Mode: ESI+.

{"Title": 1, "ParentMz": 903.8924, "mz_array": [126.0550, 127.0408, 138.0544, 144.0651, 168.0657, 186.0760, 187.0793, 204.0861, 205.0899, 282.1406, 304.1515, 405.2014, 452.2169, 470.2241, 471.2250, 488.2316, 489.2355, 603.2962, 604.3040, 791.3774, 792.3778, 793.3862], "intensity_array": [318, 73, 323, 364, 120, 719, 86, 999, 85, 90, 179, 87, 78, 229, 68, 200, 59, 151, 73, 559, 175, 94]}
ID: Low-mass fragments fit 168.0657 C8H10NO3+, 144.0651 C6H10NO3+, 126.0550 C6H8NO2+. Elutes at 2.3 min.

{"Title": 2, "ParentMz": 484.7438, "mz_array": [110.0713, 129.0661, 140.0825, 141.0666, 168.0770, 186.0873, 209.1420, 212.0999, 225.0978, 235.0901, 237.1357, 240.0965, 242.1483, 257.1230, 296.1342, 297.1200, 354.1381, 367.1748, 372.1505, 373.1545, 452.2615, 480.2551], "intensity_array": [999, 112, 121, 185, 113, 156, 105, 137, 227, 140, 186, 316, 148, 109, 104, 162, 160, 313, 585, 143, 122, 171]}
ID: Low-mass fragments fit 129.0661 C5H9N2O2+, 110.0713 C5H8N3+. Possible markers: 110.0713 (histidine immonium). Elutes at 2.5 min.

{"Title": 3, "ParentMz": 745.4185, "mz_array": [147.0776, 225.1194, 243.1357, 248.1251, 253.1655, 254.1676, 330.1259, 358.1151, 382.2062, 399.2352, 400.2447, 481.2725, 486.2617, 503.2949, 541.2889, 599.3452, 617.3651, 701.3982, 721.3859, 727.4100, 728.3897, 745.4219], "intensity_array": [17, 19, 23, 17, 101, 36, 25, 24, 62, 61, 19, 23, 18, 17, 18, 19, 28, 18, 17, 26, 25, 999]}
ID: Mass differences fit NH3 to 728.3897, H2O to 727.4100. Elutes at 2.8 min.

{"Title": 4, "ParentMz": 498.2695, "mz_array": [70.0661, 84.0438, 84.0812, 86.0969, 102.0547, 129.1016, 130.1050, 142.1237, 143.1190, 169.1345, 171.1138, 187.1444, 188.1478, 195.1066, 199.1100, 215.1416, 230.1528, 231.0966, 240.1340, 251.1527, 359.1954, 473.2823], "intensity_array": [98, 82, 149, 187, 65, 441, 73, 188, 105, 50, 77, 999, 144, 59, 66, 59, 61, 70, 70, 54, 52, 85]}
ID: Low-mass fragments fit 102.0547 C4H8NO2+, 86.0969 C5H12N+, 84.0812 C5H10N+, 84.0438 C4H6NO+. Possible markers: 86.0969 (leucine or isoleucine immonium). Elutes at 2.9 min.

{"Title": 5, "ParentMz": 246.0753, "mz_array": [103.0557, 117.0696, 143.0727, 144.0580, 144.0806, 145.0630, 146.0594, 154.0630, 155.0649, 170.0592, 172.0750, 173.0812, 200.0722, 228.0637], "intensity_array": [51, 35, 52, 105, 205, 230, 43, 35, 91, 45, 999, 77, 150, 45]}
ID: Best ion formula, uncertain: C13H12NO4+. Confidence 0.76. Elutes at 3.0 min.
Chance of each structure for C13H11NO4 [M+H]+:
menadoxime, CC1=CC(=NOCC(=O)O)c2ccccc2C1=O: 0.09
Cc1ccccc1-c1cc(=O)c(O)c(C(=O)O)[nH]1: 0.06
not listed: 0.85
Peak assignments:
m/z 144.0806 C10H10N+
m/z 146.0594 C9H8NO+
m/z 170.0592 C11H8NO+
m/z 172.0750 C11H10NO+

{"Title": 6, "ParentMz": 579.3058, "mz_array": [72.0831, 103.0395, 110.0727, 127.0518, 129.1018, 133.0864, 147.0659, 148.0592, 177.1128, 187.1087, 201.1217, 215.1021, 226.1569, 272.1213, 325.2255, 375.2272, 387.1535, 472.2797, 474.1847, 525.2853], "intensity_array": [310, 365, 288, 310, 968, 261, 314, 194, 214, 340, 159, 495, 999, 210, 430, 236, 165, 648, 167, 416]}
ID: Low-mass fragments fit 133.0864 C6H13O3+, 103.0395 C4H7O3+. Possible markers: 133.0864 (polyethylene glycol unit). Elutes at 3.3 min.

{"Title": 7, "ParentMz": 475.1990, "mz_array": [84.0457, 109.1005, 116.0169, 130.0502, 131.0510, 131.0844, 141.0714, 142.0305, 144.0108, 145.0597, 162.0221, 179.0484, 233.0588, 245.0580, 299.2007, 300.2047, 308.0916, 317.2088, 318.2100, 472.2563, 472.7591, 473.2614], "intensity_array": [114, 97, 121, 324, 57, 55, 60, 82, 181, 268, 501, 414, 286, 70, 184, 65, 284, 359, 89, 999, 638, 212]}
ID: Low-mass fragments fit 130.0502 C5H8NO3+, 109.1005 C8H13+. Elutes at 3.8 min.

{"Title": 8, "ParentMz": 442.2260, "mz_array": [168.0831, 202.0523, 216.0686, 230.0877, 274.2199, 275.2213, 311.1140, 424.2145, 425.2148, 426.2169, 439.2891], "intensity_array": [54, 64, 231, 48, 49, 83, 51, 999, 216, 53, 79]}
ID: Mass differences fit H2O to 424.2145. Candidate ion formulas, none certain: C22H36NO6S+ 0.47. Elutes at 4.1 min.

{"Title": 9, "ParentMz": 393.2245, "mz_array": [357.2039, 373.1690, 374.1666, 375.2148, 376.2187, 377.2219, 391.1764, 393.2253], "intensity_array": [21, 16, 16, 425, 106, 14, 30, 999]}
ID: Mass differences fit H2O to 375.2148. Candidate ion formulas, none certain: C20H34NaO6+ 0.57. The first would be C20H34O6 as [M+Na]+. Elutes at 4.2 min.

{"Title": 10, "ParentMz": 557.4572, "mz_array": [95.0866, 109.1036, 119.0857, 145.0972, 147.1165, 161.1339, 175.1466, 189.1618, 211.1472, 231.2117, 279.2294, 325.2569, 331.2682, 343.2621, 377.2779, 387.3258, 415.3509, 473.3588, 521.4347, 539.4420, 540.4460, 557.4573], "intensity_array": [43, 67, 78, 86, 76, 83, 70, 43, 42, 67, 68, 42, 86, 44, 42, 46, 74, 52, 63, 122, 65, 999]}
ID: Best ion formula, uncertain: C36H61O4+. Elutes at 6.6 min.

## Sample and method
Organism or sample type: Mus musculus
MS platform: impact
Study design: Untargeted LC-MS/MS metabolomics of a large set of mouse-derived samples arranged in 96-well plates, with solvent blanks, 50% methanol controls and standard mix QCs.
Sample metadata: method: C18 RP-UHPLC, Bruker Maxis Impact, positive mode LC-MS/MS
Keywords: GNPS, Metabolomics, mus musculus
